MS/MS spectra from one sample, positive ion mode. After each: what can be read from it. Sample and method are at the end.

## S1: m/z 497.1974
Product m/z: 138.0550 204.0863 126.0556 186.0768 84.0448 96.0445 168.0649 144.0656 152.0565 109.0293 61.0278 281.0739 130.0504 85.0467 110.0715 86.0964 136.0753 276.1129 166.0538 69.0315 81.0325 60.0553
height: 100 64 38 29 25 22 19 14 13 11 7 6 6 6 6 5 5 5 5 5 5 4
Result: [M+H]+ of C19H32N2O13; probably (NAG)(NAM)-None, CC(=O)NC1C(OC2C(CO)OC(O)C(NC(C)=O)C2OC(C)C(=O)O)OC(CO)C(O)C1O or a near isomer. Likely class: Organooxygen compounds. Estimated probability 0.74. RT 92 s.
Possible structures for C19H32N2O13 [M+H]+ (probability): (NAG)(NAM)-None, CC(=O)NC1C(OC2C(CO)OC(O)C(NC(C)=O)C2OC(C)C(=O)O)OC(CO)C(O)C1O, p=0.11; beta-MurNAc-(1->4)-GlcpNAc, CC(=O)NC1C(O)OC(CO)C(OC2OC(CO)C(O)C(OC(C)C(=O)O)C2NC(C)=O)C1O, p=0.11; something else, p=0.78
Peaks: 61.0278: C2H5O2+; 84.0448: C4H6NO+; 86.0964: C5H12N+; 96.0445: C5H6NO+; 109.0293: C6H5O2+; 126.0556: C6H8NO2+; 130.0504: C5H8NO3+; 136.0753: C8H10NO+; 138.0550: C7H8NO2+; 144.0656: C6H10NO3+; 168.0649: C8H10NO3+; 186.0768: C8H12NO4+; 204.0863: C8H14NO5+

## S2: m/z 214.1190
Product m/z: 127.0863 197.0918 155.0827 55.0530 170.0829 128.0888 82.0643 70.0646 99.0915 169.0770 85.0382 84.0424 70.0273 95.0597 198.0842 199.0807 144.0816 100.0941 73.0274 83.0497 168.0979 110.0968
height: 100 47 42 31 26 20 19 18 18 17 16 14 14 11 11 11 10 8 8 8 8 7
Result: The ion is C9H16N3O3+. A better scan would help confirm this. Estimated probability 0.97. RT 179 s.
Possible structures for C9H15N3O3 [M+H]+ (probability): 2-[(2S,5S)-3,6-dioxo-5-propan-2-ylpiperazin-2-yl]acetamide, CC(C)C1NC(=O)C(CC(N)=O)NC1=O (in silico), p=0.15; 3-amino-4-[(2S)-2-formylpyrrolidin-1-yl]-4-oxobutanamide, NC(=O)CC(N)C(=O)N1CCCC1C=O, p=0.10; something else, p=0.75
Peaks: 70.0646: C4H8N+; 82.0643: C5H8N+; 83.0497: C5H7O+; 95.0597: C5H7N2+; 99.0915: C5H11N2+; 110.0968: C7H12N+; 127.0863: C6H11N2O+ (loss of C3H5NO2); 197.0918: C9H13N2O3+ (loss of NH3)

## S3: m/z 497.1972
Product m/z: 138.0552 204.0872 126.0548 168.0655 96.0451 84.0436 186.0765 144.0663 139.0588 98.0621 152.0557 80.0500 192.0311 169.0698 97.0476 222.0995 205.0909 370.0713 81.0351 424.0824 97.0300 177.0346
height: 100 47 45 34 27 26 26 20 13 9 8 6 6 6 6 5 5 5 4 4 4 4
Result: [M+H]+ of C19H32N2O13; probably (NAG)(NAM)-None, CC(=O)NC1C(OC2C(CO)OC(O)C(NC(C)=O)C2OC(C)C(=O)O)OC(CO)C(O)C1O or a near isomer. Estimated probability 0.74. RT 174 s.
Possible structures for C19H32N2O13 [M+H]+ (probability): (NAG)(NAM)-None, CC(=O)NC1C(OC2C(CO)OC(O)C(NC(C)=O)C2OC(C)C(=O)O)OC(CO)C(O)C1O, p=0.14; beta-MurNAc-(1->4)-GlcpNAc, CC(=O)NC1C(O)OC(CO)C(OC2OC(CO)C(O)C(OC(C)C(=O)O)C2NC(C)=O)C1O, p=0.14; something else, p=0.72
Peaks: 80.0500: C5H6N+; 84.0436: C4H6NO+; 96.0451: C5H6NO+; 126.0548: C6H8NO2+; 138.0552: C7H8NO2+; 144.0663: C6H10NO3+; 152.0557: C4H10NO5+; 168.0655: C8H10NO3+; 186.0765: C8H12NO4+; 204.0872: C8H14NO5+

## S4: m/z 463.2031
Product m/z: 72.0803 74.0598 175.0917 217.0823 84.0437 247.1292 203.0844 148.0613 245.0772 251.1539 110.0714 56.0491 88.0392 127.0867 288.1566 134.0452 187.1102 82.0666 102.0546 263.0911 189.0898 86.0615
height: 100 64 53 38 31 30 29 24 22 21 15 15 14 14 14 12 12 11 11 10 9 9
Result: Likely formula C18H30N4O10 ([M+H]+, ion C18H31N4O10+). Estimated probability 0.90. RT 204 s.
Peaks: 56.0491: C3H6N+; 72.0803: C4H10N+; 74.0598: C3H8NO+; 84.0437: C4H6NO+; 88.0392: C3H6NO2+; 102.0546: C4H8NO2+; 110.0714: C5H8N3+; 127.0867: C6H11N2O+; 134.0452: C4H8NO4+; 148.0613: C5H10NO4+; 187.1102: C11H13N3+•; 217.0823: C8H13N2O5+; 245.0772: C9H13N2O6+; 247.1292: C10H19N2O5+; 251.1539: C17H19N2+; 288.1566: C12H22N3O5+

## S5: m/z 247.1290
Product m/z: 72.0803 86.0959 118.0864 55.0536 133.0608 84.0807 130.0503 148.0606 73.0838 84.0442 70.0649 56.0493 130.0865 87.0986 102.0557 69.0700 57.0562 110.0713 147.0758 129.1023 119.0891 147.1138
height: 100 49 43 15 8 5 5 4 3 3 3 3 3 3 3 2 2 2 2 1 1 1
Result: [M+H]+ of C10H18N2O5; probably Val-Glu, CC(C)C(N)C(=O)NC(CCC(=O)O)C(=O)O or a near isomer. Estimated probability 0.71. RT 84 s.
Possible structures for C10H18N2O5 [M+H]+ (probability): Val-Glu, CC(C)C(N)C(=O)NC(CCC(=O)O)C(=O)O, p=0.71; something else, p=0.29
Peaks: 55.0536: C4H7+; 72.0803: C4H10N+; 84.0807: C5H10N+; 86.0959: C5H12N+; 118.0864: C5H12NO2+; 130.0503: C5H8NO3+; 133.0608: C4H9N2O3+

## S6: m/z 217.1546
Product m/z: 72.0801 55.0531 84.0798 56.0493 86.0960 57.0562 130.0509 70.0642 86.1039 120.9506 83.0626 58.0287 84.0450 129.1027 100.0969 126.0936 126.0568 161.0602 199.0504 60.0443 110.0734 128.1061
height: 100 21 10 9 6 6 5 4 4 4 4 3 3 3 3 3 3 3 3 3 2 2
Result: Likely formula C10H20N2O3 ([M+H]+, ion C10H21N2O3+). Likely class: Carboxylic acids and derivatives. A better scan would help confirm this. Estimated probability 0.93. RT 186 s.
Possible structures for C10H20N2O3 [M+H]+ (probability): Valylvaline, CC(C)C(N)C(=O)NC(C(=O)O)C(C)C, p=0.16; 2-(2-aminopentanoylamino)-3-methylbutanoic acid, CCCC(N)C(=O)NC(C(=O)O)C(C)C, p=0.03; something else, p=0.81
Peaks: 56.0493: C3H6N+; 70.0642: C4H8N+; 72.0801: C4H10N+; 86.0960: C5H12N+; 130.0509: C5H8NO3+ (loss of C5H13N)

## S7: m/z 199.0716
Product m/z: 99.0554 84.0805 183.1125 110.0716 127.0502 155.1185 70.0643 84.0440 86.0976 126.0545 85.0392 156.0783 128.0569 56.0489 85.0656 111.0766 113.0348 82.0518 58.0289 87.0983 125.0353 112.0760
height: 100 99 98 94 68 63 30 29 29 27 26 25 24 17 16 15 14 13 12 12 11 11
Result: Best ion formula, uncertain: C8H11N2O4+. Estimated probability 0.78. RT 80 s.
Peaks: 56.0489: C3H6N+; 58.0289: C2H4NO+; 70.0643: C4H8N+; 84.0440: C4H6NO+; 84.0805: C5H10N+; 85.0392: C3H5N2O+; 85.0656: C5H9O+; 99.0554: C4H7N2O+; 112.0760: C6H10NO+ (loss of C2HNO3); 113.0348: C4H5N2O2+ (loss of C4H6O2); 125.0353: C5H5N2O2+ (loss of C3H6O2); 126.0545: C6H8NO2+ (loss of C2H3NO2); 127.0502: C5H7N2O2+ (loss of C3H4O2)

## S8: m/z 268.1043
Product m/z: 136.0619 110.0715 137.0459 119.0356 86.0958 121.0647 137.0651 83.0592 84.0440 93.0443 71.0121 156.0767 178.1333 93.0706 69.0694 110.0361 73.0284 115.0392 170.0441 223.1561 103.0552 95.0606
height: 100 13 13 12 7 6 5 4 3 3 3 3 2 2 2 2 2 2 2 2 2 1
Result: [M+H]+ of C10H13N5O4; probably Adenosine, Nc1ncnc2c1ncn2C1OC(CO)C(O)C1O or a near isomer. Estimated probability 0.80. RT 89 s.
Possible structures for C10H13N5O4 [M+H]+ (probability): Adenosine, Nc1ncnc2c1ncn2C1OC(CO)C(O)C1O, p=0.40; something else, p=0.60
Peaks: 110.0715: C5H8N3+; 119.0356: C5H3N4+; 136.0619: C5H6N5+; 137.0459: C5H5N4O+

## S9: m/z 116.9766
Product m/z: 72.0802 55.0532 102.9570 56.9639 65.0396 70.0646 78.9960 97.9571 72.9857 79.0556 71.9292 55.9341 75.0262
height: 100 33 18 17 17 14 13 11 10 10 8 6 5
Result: Formula: undetermined. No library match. RT 48 s.

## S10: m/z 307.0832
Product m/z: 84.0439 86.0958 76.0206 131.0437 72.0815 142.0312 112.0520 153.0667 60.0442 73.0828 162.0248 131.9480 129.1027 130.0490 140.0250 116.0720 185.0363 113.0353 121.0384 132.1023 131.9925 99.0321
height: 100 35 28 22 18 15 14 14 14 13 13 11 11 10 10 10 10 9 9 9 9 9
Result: Small ions: 86.0958 C5H12N+, 84.0439 C4H6NO+, 72.0815 C4H10N+, 60.0442 C2H6NO+. Possible markers: 86.0958 (leucine or isoleucine immonium), 84.0439 (glutamate or glutamine fragment). Formula: undetermined. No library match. RT 140 s.

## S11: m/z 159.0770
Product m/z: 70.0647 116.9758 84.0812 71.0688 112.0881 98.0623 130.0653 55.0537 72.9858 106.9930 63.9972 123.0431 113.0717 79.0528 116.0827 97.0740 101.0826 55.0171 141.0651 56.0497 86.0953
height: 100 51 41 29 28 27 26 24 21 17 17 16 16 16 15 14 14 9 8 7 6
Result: The ion is C6H11N2O3+. A better scan would help confirm this. RT 93 s.

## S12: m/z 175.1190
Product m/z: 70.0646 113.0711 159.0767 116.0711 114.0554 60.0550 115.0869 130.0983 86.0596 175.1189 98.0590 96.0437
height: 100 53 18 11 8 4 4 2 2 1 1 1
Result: [M+H]+ of C6H14N4O2, probably Arginine, NC(N)=NCCCC(N)C(=O)O. Estimated probability 0.87. RT 71 s.
Possible structures for C6H14N4O2 [M+H]+ (probability): Arginine, NC(N)=NCCCC(N)C(=O)O, p=0.87; something else, p=0.13
Peaks: 70.0646: C4H8N+; 113.0711: C5H9N2O+ (loss of CH6N2O); 114.0554: C5H8NO2+ (loss of CH7N3); 116.0711: C5H10NO2+ (*CCCC(N)C(=O)O); 175.1189: precursor

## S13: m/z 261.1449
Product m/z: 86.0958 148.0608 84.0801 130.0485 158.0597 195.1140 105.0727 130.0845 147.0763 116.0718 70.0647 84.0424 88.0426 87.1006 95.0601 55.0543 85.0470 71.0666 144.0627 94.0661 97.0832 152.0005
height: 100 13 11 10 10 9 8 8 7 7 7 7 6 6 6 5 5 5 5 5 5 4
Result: Likely formula C11H20N2O5 ([M+H]+, ion C11H21N2O5+). Estimated probability 0.82. RT 180 s.
Peaks: 55.0543: C4H7+; 70.0647: C4H8N+; 84.0801: C5H10N+; 86.0958: C5H12N+; 94.0661: C6H8N+; 95.0601: C5H7N2+; 147.0763: C5H11N2O3+; 148.0608: C5H10NO4+; 158.0597: C10H8NO+; 195.1140: C10H15N2O2+ (loss of CH6O3)

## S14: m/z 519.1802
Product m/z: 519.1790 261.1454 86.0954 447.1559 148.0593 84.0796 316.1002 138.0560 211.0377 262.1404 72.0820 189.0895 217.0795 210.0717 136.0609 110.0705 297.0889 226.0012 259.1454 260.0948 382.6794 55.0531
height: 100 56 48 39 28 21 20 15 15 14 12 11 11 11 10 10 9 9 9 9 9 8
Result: Tentatively (NAG)(NAM)-None, CC(=O)NC1C(OC2C(CO)OC(O)C(NC(C)=O)C2OC(C)C(=O)O)OC(CO)C(O)C1O or a related isomer (C19H32N2O13, [M+Na]+). A better scan would help confirm this. Estimated probability 0.69. RT 93 s.
Possible structures for C19H32N2O13 [M+Na]+ (probability): (NAG)(NAM)-None, CC(=O)NC1C(OC2C(CO)OC(O)C(NC(C)=O)C2OC(C)C(=O)O)OC(CO)C(O)C1O, p=0.27; beta-MurNAc-(1->4)-GlcpNAc, CC(=O)NC1C(O)OC(CO)C(OC2OC(CO)C(O)C(OC(C)C(=O)O)C2NC(C)=O)C1O, p=0.09; something else, p=0.64
Peaks: 136.0609: C4H10NO4+; 138.0560: C7H8NO2+; 189.0895: C10H14NaO2+; 217.0795: C6H14N2NaO5+; 260.0948: C17H12N2O+•; 316.1002: C11H19NNaO8+; 519.1790: precursor

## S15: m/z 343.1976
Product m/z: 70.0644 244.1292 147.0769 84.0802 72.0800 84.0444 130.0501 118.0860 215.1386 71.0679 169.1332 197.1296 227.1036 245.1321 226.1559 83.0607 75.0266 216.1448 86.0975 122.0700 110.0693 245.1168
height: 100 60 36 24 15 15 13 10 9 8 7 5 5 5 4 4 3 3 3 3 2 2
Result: Tentatively Val-Pro-Gln, CC(C)C(N)C(=O)N1CCCC1C(=O)NC(CCC(N)=O)C(=O)O or a related isomer (C15H26N4O5, [M+H]+). Likely class: Carboxylic acids and derivatives. Estimated probability 0.52. RT 89 s.
Possible structures for C15H26N4O5 [M+H]+ (probability): Val-Pro-Gln, CC(C)C(N)C(=O)N1CCCC1C(=O)NC(CCC(N)=O)C(=O)O, p=0.40; something else, p=0.60
Peaks: 70.0644: C4H8N+; 72.0800: C4H10N+; 84.0444: C4H6NO+; 84.0802: C5H10N+; 118.0860: C5H12NO2+; 130.0501: C5H8NO3+; 147.0769: C5H11N2O3+; 169.1332: C9H17N2O+; 197.1296: C10H17N2O2+; 215.1386: C10H19N2O3+; 226.1559: C11H20N3O2+; 227.1036: C10H15N2O4+; 244.1292: C10H18N3O4+ (loss of C5H9NO)

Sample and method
Species: Pseudomonas aeruginosa
Acquired on: timsTOF Pro
Sample: method: reversed-phase C18 LC-MS, ESI positive, timsTOF Pro; extract: methanol; medium: LB medium; time: grown to OD600 about 2; material: bacterial cell pellet; strain: isolate ZG8510487
Dataset: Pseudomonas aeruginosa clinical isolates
Tags: Pseudomonas aeruginosa
